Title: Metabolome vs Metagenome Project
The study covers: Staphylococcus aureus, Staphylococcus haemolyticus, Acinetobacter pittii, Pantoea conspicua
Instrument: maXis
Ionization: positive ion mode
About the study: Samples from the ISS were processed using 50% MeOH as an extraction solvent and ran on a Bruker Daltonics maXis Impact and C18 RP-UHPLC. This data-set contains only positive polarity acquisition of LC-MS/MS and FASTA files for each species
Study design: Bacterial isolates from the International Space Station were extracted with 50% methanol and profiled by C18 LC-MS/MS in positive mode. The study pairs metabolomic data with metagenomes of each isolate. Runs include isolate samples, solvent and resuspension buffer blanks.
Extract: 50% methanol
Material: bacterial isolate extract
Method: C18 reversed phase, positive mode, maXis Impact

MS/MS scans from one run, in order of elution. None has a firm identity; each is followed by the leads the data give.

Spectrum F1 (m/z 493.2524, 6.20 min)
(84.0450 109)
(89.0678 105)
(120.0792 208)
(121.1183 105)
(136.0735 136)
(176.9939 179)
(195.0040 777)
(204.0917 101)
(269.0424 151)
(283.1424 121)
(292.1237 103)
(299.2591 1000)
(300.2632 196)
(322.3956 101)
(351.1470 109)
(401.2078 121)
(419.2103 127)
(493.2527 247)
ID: Low-mass fragments fit 84.0450 C4H6NO+. No formula scored well. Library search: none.

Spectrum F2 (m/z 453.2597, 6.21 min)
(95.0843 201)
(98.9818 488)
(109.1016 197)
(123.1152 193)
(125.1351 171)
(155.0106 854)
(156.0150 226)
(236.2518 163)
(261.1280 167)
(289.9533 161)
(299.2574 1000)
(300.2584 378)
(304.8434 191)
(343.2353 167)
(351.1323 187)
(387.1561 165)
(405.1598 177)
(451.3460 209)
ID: Best ion formula, uncertain: C21H42O8P+. A better scan would help confirm this. Much of the strong signal is not assigned to this ion.

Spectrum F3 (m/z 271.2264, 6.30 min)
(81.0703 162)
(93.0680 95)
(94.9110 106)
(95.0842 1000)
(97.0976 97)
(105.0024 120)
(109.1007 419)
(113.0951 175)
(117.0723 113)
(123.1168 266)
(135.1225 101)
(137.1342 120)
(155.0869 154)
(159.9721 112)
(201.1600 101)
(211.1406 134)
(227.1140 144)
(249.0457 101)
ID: Best ion formula, uncertain: C16H31O3+.

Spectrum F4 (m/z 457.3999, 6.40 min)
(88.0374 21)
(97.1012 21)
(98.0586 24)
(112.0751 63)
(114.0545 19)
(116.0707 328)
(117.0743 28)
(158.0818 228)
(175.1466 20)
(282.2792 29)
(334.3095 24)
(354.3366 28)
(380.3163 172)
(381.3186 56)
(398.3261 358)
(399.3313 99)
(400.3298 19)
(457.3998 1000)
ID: Neutral losses: C3H9N to 398.3261. Low-mass fragments fit 158.0818 C7H12NO3+, 116.0707 C5H10NO2+, 97.1012 C7H13+. Candidate ion formulas, none certain: C26H53N2O4+ (76% of fragment height). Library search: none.

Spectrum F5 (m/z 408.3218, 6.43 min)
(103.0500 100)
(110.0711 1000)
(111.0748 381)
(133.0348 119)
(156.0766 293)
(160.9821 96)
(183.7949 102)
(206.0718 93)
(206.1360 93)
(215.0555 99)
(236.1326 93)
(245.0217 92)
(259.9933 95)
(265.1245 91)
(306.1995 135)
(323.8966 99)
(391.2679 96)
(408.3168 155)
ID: Fragments: 156.0766 C6H10N3O2+, 110.0711 C5H8N3+, 103.0500 C3H7N2O2+. Ion C23H42N3O3+, likely [M+H]+ of C23H41N3O3; structure open.
Possible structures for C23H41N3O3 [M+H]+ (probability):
CCCCCCCCCCCCCCCCC(=O)NC(Cc1ncc[nH]1)C(=O)O (0.06)
2-(heptadecanoylamino)-3-(1H-imidazol-5-yl)propanoic acid, CCCCCCCCCCCCCCCCC(=O)NC(Cc1cnc[nH]1)C(=O)O (in silico) (0.05)
something else (0.89)

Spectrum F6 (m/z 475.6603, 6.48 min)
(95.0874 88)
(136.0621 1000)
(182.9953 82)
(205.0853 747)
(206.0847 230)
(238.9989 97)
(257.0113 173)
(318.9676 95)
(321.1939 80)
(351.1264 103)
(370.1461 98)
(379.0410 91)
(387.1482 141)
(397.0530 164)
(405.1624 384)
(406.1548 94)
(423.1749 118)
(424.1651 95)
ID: No formula scored well. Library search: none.

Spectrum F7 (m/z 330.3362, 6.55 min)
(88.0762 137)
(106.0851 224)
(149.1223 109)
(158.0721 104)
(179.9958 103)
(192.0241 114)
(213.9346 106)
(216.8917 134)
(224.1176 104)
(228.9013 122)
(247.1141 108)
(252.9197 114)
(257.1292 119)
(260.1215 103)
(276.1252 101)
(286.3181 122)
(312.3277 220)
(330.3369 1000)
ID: Best ion formula, uncertain: C20H44NO2+.

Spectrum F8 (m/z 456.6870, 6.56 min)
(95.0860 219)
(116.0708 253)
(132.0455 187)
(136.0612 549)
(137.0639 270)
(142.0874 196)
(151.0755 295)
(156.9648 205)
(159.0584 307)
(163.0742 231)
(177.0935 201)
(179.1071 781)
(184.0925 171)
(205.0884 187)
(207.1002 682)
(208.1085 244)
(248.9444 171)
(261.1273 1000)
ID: Low-mass fragments fit 116.0708 C5H10NO2+, 95.0860 C7H11+. No formula scored well. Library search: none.

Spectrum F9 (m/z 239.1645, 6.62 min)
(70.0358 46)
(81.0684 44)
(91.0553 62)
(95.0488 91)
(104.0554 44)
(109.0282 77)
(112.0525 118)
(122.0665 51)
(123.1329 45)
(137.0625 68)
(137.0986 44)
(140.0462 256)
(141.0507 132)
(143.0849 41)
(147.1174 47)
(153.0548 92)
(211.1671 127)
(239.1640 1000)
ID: Assigned ions: 153.0548 C8H9O3+, 147.1174 C11H15+, 109.0282 C6H5O2+, 95.0488 C6H7O+. Best ion formula, uncertain: C14H23O3+.

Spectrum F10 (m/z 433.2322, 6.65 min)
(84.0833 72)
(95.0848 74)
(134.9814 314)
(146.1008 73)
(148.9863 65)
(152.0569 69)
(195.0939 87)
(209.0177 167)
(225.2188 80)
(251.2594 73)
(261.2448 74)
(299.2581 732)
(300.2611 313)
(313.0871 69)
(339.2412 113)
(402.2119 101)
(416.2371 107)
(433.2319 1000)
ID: Ion C19H39NaO7P+, likely [M+Na]+ of C19H39O7P; structure open. Another ion of the same compound would help confirm this.

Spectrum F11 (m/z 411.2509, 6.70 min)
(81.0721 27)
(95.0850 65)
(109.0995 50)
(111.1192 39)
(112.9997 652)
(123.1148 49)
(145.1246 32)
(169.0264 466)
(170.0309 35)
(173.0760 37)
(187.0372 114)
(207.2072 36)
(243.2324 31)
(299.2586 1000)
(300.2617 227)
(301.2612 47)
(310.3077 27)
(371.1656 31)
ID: Ion C19H40O7P+, likely [M+H]+ of C19H39O7P; structure open. Likely class: Glycerophospholipids.

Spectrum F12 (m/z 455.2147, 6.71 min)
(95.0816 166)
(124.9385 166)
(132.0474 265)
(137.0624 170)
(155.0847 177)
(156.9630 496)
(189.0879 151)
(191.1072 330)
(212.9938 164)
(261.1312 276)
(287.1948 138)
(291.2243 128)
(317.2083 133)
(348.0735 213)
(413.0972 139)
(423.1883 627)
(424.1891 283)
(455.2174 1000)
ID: Neutral losses: CH4O to 423.1883. Low-mass fragments fit 155.0847 C12H11+. No formula scored well. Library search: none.

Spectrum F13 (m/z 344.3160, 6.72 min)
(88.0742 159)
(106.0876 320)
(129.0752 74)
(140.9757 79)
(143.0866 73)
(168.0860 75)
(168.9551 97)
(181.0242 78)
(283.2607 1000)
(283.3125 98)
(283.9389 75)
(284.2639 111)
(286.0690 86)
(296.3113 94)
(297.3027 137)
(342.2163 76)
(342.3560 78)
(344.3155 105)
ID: Best ion formula, uncertain: C20H42NO3+.

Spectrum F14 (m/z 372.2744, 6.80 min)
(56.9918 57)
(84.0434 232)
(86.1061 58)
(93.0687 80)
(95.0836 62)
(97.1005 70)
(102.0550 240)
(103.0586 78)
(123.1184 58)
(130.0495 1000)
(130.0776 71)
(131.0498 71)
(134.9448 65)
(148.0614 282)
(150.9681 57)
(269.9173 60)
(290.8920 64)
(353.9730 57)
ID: Ion C20H38NO5+, likely [M+H]+ of C20H37NO5; structure open. Likely class: Carboxylic acids and derivatives.
Possible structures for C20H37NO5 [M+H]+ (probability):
2-(pentadecanoylamino)pentanedioic acid, CCCCCCCCCCCCCCC(=O)NC(CCC(=O)O)C(=O)O (in silico) (0.05)
something else (0.95)

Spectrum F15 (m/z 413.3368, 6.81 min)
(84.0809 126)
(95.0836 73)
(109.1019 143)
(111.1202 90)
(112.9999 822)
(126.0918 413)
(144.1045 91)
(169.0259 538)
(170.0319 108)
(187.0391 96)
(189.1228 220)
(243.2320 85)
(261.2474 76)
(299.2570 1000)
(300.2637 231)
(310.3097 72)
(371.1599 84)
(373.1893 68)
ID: Ion C23H45N2O4+, likely [M+H]+ of C23H44N2O4; structure open. Likely class: Carboxylic acids and derivatives. A better scan would help confirm this.
Possible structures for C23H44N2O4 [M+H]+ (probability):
CCCCCCCCCCCCCCC(=O)NCCCCC(NC(C)=O)C(=O)O (in silico) (0.12)
something else (0.88)

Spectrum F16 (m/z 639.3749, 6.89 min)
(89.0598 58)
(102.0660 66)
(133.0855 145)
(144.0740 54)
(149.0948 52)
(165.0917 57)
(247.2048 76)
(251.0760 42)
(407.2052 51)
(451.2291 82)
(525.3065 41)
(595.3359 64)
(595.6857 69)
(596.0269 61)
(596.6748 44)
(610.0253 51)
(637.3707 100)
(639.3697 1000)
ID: Low-mass fragments fit 165.0917 C10H13O2+, 89.0598 C4H9O2+. Possible markers: 89.0598 (polyethylene glycol unit). No formula scored well. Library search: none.

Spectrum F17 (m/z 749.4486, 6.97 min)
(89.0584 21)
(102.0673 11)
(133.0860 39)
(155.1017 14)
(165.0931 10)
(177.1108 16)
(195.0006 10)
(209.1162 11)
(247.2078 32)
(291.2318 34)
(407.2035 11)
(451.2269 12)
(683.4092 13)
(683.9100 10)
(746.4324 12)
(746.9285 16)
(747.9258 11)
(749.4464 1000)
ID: Low-mass fragments fit 133.0860 C6H13O3+. Possible markers: 133.0860 (polyethylene glycol unit). No formula scored well. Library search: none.

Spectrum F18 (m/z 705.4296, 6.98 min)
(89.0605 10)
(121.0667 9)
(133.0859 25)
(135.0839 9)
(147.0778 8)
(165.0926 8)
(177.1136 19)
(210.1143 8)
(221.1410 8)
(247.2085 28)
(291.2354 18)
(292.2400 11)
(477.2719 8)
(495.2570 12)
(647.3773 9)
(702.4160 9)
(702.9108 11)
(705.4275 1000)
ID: Low-mass fragments fit 89.0605 C4H9O2+. Possible markers: 89.0605 (polyethylene glycol unit). No formula scored well. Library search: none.

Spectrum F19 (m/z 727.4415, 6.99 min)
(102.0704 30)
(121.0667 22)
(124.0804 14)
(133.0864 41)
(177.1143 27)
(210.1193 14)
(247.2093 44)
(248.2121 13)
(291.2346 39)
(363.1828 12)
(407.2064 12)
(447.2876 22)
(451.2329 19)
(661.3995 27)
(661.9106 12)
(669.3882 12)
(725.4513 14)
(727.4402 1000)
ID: Low-mass fragments fit 133.0864 C6H13O3+. Possible markers: 133.0864 (polyethylene glycol unit). No formula scored well. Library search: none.

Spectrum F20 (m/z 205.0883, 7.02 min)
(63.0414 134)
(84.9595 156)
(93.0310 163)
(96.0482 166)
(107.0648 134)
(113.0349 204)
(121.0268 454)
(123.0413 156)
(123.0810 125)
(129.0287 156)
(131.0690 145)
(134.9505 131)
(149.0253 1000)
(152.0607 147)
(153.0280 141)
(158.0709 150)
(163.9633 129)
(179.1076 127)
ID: Neutral losses: C4H8 to 149.0253. Low-mass fragments fit 123.0810 C8H11O+. No formula scored well. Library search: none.

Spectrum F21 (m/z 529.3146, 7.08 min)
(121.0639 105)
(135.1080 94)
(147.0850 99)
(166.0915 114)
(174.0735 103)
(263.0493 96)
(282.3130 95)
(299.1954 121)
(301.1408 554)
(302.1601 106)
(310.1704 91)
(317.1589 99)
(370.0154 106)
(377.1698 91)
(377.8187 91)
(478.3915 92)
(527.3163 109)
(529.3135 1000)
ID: No formula scored well. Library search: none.

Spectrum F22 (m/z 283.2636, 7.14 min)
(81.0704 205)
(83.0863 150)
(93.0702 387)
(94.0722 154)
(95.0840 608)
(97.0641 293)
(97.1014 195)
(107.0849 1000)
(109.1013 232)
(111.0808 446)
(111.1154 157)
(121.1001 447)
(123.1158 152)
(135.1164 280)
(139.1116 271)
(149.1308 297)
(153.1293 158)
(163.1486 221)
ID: Ion C18H35O2+, likely [M+H]+ of C18H34O2; structure open.

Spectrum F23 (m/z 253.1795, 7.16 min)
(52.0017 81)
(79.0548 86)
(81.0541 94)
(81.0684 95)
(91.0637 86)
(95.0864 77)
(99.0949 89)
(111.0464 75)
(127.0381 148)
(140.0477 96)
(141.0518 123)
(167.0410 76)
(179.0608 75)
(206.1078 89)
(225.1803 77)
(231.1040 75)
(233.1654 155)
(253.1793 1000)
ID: Best ion formula, uncertain: C15H25O3+.

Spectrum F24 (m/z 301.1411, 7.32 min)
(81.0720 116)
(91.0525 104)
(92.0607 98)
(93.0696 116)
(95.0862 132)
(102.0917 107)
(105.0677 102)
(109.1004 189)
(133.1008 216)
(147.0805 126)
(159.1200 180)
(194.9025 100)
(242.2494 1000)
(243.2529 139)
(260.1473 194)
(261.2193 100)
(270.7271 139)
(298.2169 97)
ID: Best ion formula, uncertain: C16H22NaO4+. Much of the strong signal is not assigned to this ion.

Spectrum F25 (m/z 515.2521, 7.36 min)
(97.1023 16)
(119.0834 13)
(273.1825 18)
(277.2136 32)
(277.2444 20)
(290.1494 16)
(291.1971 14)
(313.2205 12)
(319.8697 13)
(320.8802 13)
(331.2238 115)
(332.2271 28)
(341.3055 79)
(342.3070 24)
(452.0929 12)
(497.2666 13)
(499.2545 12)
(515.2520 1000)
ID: Best ion formula, uncertain: C22H43O11S+. This spectrum alone may not be enough to confirm it.
